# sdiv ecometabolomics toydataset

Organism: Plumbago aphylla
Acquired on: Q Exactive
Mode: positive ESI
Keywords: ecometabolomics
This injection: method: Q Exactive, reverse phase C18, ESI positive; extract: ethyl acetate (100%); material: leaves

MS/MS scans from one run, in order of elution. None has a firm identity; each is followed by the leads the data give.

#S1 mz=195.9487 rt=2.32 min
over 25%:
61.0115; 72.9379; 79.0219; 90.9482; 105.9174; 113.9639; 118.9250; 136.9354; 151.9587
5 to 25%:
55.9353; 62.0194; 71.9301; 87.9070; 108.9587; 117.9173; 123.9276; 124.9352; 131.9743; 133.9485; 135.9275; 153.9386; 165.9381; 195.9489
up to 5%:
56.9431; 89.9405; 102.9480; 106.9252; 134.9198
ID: Reads as inorganic or metal-containing ion. Confidence 0.80.

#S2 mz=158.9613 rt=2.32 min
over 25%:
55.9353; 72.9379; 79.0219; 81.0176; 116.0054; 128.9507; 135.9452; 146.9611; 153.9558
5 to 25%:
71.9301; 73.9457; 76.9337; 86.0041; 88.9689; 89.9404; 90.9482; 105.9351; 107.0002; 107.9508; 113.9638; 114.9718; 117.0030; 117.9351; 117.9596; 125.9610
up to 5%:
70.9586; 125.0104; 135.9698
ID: Reads as inorganic or metal-containing ion. Confidence 0.80.

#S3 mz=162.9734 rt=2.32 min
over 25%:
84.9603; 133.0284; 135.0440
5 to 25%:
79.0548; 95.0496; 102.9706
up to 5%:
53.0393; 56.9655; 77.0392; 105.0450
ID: Reads as calcium adduct ion (CaC3H7O3S+). Confidence 0.60.

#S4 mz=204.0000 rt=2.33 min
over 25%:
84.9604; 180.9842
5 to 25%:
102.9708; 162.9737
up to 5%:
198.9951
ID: Reads as inorganic or metal-containing ion. Confidence 0.80.

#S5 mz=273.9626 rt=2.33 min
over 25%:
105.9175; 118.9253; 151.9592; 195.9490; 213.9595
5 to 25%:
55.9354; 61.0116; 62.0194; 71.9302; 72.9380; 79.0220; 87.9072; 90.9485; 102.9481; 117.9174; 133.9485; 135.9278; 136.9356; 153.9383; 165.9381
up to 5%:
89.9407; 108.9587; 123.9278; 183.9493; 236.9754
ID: Reads as inorganic or metal-containing ion. Confidence 0.80.

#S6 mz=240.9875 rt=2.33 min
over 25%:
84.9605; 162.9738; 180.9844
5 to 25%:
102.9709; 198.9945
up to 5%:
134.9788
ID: Reads as inorganic or metal-containing ion. Confidence 0.80.

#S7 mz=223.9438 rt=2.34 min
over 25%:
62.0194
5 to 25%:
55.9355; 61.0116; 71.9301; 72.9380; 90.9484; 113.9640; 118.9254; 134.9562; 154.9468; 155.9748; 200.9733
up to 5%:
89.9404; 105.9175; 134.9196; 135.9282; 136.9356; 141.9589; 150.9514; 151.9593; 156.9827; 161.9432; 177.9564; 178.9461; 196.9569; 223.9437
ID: Reads as inorganic or metal-containing ion. Confidence 0.80.

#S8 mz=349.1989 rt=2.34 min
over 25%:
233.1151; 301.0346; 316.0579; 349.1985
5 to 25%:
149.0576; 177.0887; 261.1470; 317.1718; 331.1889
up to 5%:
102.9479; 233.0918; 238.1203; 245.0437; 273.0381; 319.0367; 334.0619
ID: Tentative composition C18H30NaO5+. Confidence 0.54.
Annotated peaks: m/z 349.1985 C18H30NaO5+ (precursor) | m/z 331.1889 C18H28NaO4+ | m/z 317.1718 C17H26NaO4+ | m/z 261.1470 C14H22NaO3+ | m/z 233.1151 C12H18NaO3+ | m/z 177.0887 C9H14NaO2+ | m/z 149.0576 C7H10NaO2+
Candidates for C18H30O5 [M+Na]+, with the chance of each: CCC=C(C)C=CCCCC1(OC)CC(C)C(CC(=O)O)OO1, p=0.06 | CCC=CC=CCCCC1(OC)CCC(C(C)C(=O)OC)OO1, p=0.04 | something else, p=0.90

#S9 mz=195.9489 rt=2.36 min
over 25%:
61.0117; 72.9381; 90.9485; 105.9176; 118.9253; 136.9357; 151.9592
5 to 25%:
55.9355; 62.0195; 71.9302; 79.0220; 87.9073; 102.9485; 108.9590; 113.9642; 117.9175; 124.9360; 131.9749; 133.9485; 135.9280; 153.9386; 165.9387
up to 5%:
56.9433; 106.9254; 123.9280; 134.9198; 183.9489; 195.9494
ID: Reads as inorganic or metal-containing ion. Confidence 0.80.

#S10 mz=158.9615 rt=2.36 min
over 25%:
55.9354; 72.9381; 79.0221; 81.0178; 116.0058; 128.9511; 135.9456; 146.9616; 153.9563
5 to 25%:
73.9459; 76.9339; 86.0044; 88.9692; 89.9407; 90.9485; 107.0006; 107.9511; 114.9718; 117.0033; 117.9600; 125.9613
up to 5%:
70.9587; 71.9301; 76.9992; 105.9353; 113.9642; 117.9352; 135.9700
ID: Reads as inorganic or metal-containing ion. Confidence 0.80.

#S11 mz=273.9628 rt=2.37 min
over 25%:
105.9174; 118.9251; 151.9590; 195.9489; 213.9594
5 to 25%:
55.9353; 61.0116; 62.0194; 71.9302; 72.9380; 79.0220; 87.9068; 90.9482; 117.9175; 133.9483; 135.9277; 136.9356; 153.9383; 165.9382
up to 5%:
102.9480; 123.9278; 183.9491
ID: Reads as inorganic or metal-containing ion. Confidence 0.80.

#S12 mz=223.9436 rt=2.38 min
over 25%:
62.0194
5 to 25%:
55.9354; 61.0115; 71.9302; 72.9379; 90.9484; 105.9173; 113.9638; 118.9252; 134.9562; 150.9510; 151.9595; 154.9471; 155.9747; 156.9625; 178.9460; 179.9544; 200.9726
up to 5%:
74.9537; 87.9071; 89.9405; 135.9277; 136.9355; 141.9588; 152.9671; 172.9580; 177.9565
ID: Reads as inorganic or metal-containing ion. Confidence 0.80.

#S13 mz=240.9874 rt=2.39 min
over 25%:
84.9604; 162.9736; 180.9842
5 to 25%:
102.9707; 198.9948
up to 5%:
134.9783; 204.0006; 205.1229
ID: Reads as inorganic or metal-containing ion. Confidence 0.80.

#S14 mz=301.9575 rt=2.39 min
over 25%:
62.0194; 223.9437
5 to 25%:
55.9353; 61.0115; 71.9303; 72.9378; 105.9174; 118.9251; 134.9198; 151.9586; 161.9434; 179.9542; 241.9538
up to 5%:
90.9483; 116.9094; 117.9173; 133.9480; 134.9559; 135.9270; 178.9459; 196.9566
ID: Reads as inorganic or metal-containing ion. Confidence 0.80.

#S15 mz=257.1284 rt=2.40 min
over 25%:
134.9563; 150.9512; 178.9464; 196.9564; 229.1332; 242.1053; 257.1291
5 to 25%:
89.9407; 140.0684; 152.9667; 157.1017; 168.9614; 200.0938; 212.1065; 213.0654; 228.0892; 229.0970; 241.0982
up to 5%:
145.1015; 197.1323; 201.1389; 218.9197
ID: Composition C15H17N2O2+; not identified further. This scan alone may not settle the call.

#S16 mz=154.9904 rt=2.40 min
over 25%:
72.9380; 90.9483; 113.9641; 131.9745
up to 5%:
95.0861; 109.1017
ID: Reads as inorganic or metal-containing ion. Confidence 0.80.

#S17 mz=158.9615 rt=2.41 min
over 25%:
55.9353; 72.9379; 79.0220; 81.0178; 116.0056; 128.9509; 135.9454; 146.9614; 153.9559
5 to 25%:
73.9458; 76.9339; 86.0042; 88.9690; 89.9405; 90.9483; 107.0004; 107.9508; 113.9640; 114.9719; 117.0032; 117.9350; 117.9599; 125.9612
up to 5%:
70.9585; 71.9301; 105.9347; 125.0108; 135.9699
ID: Reads as inorganic or metal-containing ion. Confidence 0.80.

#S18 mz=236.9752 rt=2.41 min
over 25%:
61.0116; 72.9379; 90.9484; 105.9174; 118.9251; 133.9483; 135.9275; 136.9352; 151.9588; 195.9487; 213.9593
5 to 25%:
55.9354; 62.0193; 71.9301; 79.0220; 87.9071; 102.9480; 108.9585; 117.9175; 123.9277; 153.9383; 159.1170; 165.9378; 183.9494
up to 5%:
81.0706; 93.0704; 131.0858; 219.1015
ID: Reads as inorganic or metal-containing ion. Confidence 0.80.

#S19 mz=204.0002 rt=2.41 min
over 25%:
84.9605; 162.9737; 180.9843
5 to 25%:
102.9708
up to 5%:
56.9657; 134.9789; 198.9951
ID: Reads as inorganic or metal-containing ion. Confidence 0.80.
